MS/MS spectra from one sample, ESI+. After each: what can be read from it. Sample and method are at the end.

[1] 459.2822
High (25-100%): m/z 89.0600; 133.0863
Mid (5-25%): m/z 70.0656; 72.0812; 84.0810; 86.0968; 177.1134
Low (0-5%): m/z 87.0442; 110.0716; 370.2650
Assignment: Small ions: 133.0863 C6H13O3+, 89.0600 C4H9O2+, 86.0968 C5H12N+, 84.0810 C5H10N+, 72.0812 C4H10N+, 70.0656 C4H8N+. RT = 117 s

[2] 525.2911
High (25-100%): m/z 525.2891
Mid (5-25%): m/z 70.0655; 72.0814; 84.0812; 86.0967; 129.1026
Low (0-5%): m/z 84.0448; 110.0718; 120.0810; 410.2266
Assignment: Small ions: 129.1026 C6H13N2O+, 120.0810 C8H10N+, 86.0967 C5H12N+, 84.0812 C5H10N+, 84.0448 C4H6NO+, 72.0814 C4H10N+, 70.0655 C4H8N+. RT = 117 s

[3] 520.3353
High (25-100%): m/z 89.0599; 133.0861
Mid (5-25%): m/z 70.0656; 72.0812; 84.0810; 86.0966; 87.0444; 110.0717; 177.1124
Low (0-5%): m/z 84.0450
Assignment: Small ions: 133.0861 C6H13O3+, 89.0599 C4H9O2+, 87.0444 C4H7O2+, 86.0966 C5H12N+, 84.0810 C5H10N+, 72.0812 C4H10N+, 70.0656 C4H8N+. RT = 117 s

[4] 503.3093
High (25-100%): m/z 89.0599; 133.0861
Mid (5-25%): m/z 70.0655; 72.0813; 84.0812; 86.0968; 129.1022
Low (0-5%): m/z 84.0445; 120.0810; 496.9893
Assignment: Small ions: 133.0861 C6H13O3+, 89.0599 C4H9O2+, 86.0968 C5H12N+, 84.0812 C5H10N+, 72.0813 C4H10N+, 70.0655 C4H8N+. RT = 118 s

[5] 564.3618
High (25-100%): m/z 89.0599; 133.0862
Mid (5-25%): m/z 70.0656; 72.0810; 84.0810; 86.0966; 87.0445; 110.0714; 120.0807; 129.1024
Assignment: Small ions: 133.0862 C6H13O3+, 129.1024 C6H13N2O+, 120.0807 C8H10N+, 110.0714 C5H8N3+, 89.0599 C4H9O2+, 87.0445 C4H7O2+, 86.0966 C5H12N+, 84.0810 C5H10N+, 72.0810 C4H10N+, 70.0656 C4H8N+. RT = 118 s

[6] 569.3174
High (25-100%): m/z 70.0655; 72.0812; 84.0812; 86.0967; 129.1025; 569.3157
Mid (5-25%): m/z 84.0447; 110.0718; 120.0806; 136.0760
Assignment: Small ions: 136.0760 C8H10NO+, 129.1025 C6H13N2O+, 120.0806 C8H10N+, 86.0967 C5H12N+, 84.0812 C5H10N+, 84.0447 C4H6NO+, 72.0812 C4H10N+, 70.0655 C4H8N+. RT = 119 s

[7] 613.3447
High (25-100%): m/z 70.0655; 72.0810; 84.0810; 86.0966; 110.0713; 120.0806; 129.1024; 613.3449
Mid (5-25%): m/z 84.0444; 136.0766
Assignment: Small ions: 136.0766 C8H10NO+, 129.1024 C6H13N2O+, 120.0806 C8H10N+, 110.0713 C5H8N3+, 86.0966 C5H12N+, 84.0810 C5H10N+, 84.0444 C4H6NO+, 72.0810 C4H10N+, 70.0655 C4H8N+. RT = 120 s

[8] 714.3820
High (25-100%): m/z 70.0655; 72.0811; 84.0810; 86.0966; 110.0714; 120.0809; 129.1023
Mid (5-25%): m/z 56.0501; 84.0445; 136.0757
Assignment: Small ions: 129.1023 C6H13N2O+, 120.0809 C8H10N+, 110.0714 C5H8N3+, 86.0966 C5H12N+, 84.0810 C5H10N+, 84.0445 C4H6NO+, 72.0811 C4H10N+, 70.0655 C4H8N+, 56.0501 C3H6N+. RT = 126 s

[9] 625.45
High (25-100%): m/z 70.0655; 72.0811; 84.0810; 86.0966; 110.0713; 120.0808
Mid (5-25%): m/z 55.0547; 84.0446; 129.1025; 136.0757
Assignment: Small ions: 129.1025 C6H13N2O+, 120.0808 C8H10N+, 110.0713 C5H8N3+, 86.0966 C5H12N+, 84.0810 C5H10N+, 84.0446 C4H6NO+, 72.0811 C4H10N+, 70.0655 C4H8N+, 55.0547 C4H7+. RT = 127 s

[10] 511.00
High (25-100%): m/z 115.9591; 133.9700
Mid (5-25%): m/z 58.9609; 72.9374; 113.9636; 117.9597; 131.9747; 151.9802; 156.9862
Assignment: Reads as inorganic or metal-containing ion. RT = 132 s

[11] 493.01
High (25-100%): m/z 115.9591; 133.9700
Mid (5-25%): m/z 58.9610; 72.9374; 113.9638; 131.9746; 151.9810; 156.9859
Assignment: Reads as inorganic or metal-containing ion. RT = 132 s

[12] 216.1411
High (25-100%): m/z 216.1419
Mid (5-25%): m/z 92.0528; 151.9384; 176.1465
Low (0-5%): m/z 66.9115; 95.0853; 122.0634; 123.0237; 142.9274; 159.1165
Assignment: Small ions: 95.0853 C7H11+. RT = 134 s

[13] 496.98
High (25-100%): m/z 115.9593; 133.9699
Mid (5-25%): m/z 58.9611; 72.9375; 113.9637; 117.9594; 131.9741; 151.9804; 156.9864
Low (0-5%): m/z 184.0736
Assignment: Reads as inorganic or metal-containing ion. RT = 135 s

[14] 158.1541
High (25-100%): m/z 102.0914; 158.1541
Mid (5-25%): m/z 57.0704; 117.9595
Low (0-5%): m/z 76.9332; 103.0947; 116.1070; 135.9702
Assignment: Small ions: 102.0914 C5H12NO+, 57.0704 C4H9+. RT = 136 s

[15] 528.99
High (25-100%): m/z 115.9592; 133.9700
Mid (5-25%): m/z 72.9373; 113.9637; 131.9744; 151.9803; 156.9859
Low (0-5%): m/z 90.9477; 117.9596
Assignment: Reads as inorganic or metal-containing ion. RT = 138 s

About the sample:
Mass spectrometer: Q Exactive
Study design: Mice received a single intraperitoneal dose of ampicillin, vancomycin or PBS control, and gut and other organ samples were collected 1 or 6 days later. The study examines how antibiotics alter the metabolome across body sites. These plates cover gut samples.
Run details: run type: blank; method: reverse phase C18, positive ESI, Q Exactive
Project: ABX 3D Mouse Plates 1-16
